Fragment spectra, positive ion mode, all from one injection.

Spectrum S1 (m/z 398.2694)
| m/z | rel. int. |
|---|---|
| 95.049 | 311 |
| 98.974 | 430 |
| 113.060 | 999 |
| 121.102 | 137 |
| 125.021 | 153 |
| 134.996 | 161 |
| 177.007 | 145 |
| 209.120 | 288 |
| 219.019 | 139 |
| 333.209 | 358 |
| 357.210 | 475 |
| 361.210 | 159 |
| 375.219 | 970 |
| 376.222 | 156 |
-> Best ion formula, uncertain: C23H37NNaO3+. Another ion of the same compound would help confirm this. Observed at 626 s.

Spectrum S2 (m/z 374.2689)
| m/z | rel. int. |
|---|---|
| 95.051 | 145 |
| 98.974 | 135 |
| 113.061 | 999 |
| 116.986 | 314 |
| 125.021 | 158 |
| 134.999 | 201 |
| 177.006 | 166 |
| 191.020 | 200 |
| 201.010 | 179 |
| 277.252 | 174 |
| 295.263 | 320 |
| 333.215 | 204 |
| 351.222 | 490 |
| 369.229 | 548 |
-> Best ion formula, uncertain: C23H36NO3+. Another ion of the same compound would help confirm this. Some main peaks are unassigned, so the spectrum may be mixed. Observed at 672 s.

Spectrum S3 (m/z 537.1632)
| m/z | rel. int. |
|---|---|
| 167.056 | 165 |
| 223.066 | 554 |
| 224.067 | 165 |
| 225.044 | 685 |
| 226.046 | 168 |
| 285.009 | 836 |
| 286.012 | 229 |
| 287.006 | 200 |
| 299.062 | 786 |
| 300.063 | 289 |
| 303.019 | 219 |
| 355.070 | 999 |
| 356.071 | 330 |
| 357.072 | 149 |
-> Likely siloxane background ion. Observed at 706 s.

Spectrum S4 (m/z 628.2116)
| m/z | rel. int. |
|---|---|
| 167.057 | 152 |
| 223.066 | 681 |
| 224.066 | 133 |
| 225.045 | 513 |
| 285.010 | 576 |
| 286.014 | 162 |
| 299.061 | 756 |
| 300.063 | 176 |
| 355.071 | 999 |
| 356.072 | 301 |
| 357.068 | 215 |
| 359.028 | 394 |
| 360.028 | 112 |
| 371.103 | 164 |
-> Likely siloxane background ion. A better scan would help confirm this. Observed at 795 s.

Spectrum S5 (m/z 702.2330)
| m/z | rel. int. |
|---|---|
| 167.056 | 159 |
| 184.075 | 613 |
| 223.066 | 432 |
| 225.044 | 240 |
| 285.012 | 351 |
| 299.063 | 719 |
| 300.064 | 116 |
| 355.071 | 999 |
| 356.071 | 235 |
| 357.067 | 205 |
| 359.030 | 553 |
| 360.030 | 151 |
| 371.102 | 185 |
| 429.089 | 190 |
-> Likely siloxane background ion. Observed at 866 s.

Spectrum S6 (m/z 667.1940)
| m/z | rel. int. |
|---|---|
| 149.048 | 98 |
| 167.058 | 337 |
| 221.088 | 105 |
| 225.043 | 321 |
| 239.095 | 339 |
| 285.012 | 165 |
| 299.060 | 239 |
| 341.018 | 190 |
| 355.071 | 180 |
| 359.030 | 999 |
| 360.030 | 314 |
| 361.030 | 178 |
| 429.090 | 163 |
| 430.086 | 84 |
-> Likely siloxane background ion. Observed at 866 s.

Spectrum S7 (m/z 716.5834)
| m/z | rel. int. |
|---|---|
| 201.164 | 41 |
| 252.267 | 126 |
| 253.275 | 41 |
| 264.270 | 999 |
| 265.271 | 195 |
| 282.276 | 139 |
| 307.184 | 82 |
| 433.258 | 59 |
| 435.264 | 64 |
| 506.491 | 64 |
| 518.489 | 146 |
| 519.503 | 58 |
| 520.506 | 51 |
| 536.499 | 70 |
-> Best ion formula, uncertain: C44H78NO6+. Another ion of the same compound would help confirm this. Observed at 890 s.
Peak assignments: 201.164 C15H21+; 252.267 C17H34N+; 264.270 C18H34N+; 282.276 C18H36NO+; 433.258 C25H37O6+; 506.491 C33H64NO2+; 518.489 C34H64NO2+; 520.506 C34H66NO2+; 536.499 C34H66NO3+

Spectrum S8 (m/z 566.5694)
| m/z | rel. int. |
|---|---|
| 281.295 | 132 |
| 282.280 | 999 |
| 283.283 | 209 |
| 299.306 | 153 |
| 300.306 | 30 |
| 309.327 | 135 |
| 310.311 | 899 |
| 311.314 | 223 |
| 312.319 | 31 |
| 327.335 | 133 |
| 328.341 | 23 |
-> Tentatively N-[2-(hexadecanoylamino)ethyl]octadecanamide, CCCCCCCCCCCCCCCCCC(=O)NCCNC(=O)CCCCCCCCCCCCCCC or a related isomer (C36H72N2O2, [M+H]+). What was isolated is the M+1 isotope of that ion. Observed at 907 s.

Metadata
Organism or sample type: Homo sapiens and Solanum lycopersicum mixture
MS platform: maXis
Preparation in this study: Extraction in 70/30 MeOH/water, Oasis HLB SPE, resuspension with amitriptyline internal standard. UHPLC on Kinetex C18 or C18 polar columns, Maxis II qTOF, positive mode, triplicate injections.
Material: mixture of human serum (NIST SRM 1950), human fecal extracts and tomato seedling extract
Serum percent: 50
Extract: 70/30 methanol/water, SPE Oasis HLB
Title: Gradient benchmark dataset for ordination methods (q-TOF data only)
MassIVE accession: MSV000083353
